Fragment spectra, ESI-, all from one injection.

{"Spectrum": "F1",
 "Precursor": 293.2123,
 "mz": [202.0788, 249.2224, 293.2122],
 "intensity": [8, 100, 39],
 "label": ["", "C17H29O- (loss of CO2)", "C18H29O3- (precursor)"]}
Annotation: Likely formula C18H30O3 ([M-H]-, ion C18H29O3-).

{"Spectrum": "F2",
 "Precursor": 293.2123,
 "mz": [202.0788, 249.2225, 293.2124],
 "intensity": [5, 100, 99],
 "label": ["", "C17H29O- (loss of CO2)", "C18H29O3- (precursor)"]}
Annotation: Likely formula C18H30O3 ([M-H]-, ion C18H29O3-).

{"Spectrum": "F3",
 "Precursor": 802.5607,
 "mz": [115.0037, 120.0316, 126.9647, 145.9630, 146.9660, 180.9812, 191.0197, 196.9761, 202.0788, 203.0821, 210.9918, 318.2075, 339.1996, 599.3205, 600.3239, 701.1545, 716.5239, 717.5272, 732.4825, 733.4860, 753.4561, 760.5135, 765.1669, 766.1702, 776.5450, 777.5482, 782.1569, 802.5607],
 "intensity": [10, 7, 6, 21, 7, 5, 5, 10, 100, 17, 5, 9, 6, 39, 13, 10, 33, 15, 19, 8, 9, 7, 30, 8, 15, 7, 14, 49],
 "label": ["C4H3O4-", "", "", "", "", "", "C6H7O7-", "", "", "", "", "C19H28NO3-", "", "", "", "", "C39H75NO8P- (loss of C4H6O2)", "", "C38H71NO10P- (loss of C5H10)", "", "", "C40H75NO10P- (loss of C3H6)", "", "", "C41H79NO10P- (loss of C2H2)", "", "", "C43H81NO10P- (precursor)"]}
Annotation: Likely formula C42H80NO8P ([M+HCOO]-, ion C43H81NO10P-). Class: Glycerophospholipids. This scan alone may not settle the call.

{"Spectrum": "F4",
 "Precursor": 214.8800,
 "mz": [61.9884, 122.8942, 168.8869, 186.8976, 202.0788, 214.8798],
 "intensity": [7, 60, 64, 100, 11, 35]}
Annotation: Reads as inorganic or metal-containing ion.

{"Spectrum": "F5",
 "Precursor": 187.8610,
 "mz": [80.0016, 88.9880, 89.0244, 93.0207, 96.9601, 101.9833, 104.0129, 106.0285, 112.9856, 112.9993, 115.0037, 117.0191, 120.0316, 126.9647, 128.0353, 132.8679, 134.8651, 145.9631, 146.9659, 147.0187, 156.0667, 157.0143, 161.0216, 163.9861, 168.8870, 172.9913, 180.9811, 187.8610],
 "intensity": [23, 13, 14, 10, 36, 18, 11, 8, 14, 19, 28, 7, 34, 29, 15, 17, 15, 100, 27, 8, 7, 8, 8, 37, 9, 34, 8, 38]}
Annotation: Unassigned.

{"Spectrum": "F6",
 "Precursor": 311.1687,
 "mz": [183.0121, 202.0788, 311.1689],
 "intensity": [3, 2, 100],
 "label": ["C8H7O3S-", "", "C17H27O3S- (precursor)"]}
Annotation: [M-H]- of C17H28O3S; a weak lead is 4-undecan-2-ylbenzenesulfonic acid, CCCCCCCCCC(C)c1ccc(S(=O)(=O)O)cc1 or something close to it. Class: Benzene and substituted derivatives. This scan alone may not settle the call.
Possible structures for C17H28O3S [M-H]- (probability): 4-undecan-2-ylbenzenesulfonic acid, CCCCCCCCCC(C)c1ccc(S(=O)(=O)O)cc1, p=14% | 4-undecan-3-ylbenzenesulfonic acid, CCCCCCCCC(CC)c1ccc(S(=O)(=O)O)cc1, p=4% | C11-LAS, CCCCCCC(CCCC)c1ccc(S(=O)(=O)O)cc1, p=3% | something else, p=79%

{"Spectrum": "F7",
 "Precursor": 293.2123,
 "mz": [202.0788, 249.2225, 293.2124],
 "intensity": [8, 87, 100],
 "label": ["", "C17H29O- (loss of CO2)", "C18H29O3- (precursor)"]}
Annotation: Likely formula C18H30O3 ([M-H]-, ion C18H29O3-).

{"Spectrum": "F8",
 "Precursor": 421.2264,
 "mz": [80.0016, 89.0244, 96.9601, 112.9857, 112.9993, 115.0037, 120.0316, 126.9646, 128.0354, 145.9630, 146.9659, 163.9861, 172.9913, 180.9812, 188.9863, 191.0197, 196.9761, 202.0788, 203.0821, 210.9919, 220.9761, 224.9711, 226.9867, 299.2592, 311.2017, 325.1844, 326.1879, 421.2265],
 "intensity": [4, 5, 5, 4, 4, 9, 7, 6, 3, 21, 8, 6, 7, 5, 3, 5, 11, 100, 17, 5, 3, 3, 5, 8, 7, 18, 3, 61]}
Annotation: By mass alone: 115.0037 C4H3O4-. Candidate ion formulas, none certain: C20H37O7S- (score 0.10, explains 59%).

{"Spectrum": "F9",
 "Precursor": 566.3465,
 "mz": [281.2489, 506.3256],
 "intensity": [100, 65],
 "label": ["C18H33O2-", "C25H49NO7P- (loss of C2H4O2)"]}
Annotation: A weak lead: LPC 18:1, C26H52NO7P, [M+HCOO]-.

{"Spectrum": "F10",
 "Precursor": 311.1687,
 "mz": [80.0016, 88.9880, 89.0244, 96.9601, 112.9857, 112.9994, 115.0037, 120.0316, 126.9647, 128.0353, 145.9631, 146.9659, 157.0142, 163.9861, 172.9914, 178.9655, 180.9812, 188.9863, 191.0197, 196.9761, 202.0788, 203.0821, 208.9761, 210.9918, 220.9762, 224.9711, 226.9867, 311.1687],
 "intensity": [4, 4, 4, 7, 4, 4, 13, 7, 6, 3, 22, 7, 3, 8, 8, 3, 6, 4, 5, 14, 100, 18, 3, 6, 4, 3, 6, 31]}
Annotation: Ion formula C17H27O3S-; adduct and structure open. This scan alone may not settle the call. Some main peaks are unassigned, so the spectrum may be mixed.

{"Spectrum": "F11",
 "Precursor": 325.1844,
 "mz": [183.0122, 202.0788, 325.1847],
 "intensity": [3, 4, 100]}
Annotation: Ion formula probably C18H29O3S-.

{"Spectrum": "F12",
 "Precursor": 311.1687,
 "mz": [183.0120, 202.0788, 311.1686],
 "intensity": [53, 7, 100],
 "label": ["C8H7O3S-", "", "C17H27O3S- (precursor)"]}
Annotation: [M-H]- of C17H28O3S; a weak lead is 4-undecan-2-ylbenzenesulfonic acid, CCCCCCCCCC(C)c1ccc(S(=O)(=O)O)cc1 or something close to it. Class: Benzene and substituted derivatives. This scan alone may not settle the call.
Possible structures for C17H28O3S [M-H]- (probability): 4-undecan-2-ylbenzenesulfonic acid, CCCCCCCCCC(C)c1ccc(S(=O)(=O)O)cc1, p=14% | 4-undecan-3-ylbenzenesulfonic acid, CCCCCCCCC(CC)c1ccc(S(=O)(=O)O)cc1, p=4% | C11-LAS, CCCCCCC(CCCC)c1ccc(S(=O)(=O)O)cc1, p=3% | something else, p=79%

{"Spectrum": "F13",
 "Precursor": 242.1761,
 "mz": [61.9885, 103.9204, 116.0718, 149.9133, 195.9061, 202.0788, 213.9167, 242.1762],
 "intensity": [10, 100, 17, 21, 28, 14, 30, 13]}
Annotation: Ion formula C13H24NO3-; adduct and structure open. This scan alone may not settle the call. Some main peaks are unassigned, so the spectrum may be mixed.

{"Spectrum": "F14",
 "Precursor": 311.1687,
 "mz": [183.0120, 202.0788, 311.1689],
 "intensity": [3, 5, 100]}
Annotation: Likely formula C17H28O3S ([M-H]-, ion C17H27O3S-).

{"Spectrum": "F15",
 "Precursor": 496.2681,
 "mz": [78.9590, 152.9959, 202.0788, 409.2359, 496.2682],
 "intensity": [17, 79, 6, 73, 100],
 "label": ["O3P-", "C3H6O5P-", "", "C19H38O7P- (loss of C3H5NO2)", "C22H43NO9P- (precursor)"]}
Annotation: Probably LPS 16:0, C22H44NO9P, as [M-H]-.

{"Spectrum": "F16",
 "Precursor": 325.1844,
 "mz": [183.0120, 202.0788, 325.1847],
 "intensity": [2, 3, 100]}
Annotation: Ion formula probably C18H29O3S-.

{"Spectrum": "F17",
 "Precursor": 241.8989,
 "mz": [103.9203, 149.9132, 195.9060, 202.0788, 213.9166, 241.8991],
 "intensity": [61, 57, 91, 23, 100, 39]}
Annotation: Reads as inorganic or metal-containing ion.

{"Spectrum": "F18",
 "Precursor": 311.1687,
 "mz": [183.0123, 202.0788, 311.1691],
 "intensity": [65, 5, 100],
 "label": ["C8H7O3S-", "", "C17H27O3S- (precursor)"]}
Annotation: [M-H]- of C17H28O3S; a weak lead is 4-undecan-2-ylbenzenesulfonic acid, CCCCCCCCCC(C)c1ccc(S(=O)(=O)O)cc1 or something close to it. Class: Benzene and substituted derivatives. This scan alone may not settle the call.
Possible structures for C17H28O3S [M-H]- (probability): 4-undecan-2-ylbenzenesulfonic acid, CCCCCCCCCC(C)c1ccc(S(=O)(=O)O)cc1, p=13% | 4-undecan-3-ylbenzenesulfonic acid, CCCCCCCCC(CC)c1ccc(S(=O)(=O)O)cc1, p=4% | C11-LAS, CCCCCCC(CCCC)c1ccc(S(=O)(=O)O)cc1, p=3% | something else, p=80%

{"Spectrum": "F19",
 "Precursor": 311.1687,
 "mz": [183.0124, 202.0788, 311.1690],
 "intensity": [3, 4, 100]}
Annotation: Likely formula C17H28O3S ([M-H]-, ion C17H27O3S-).
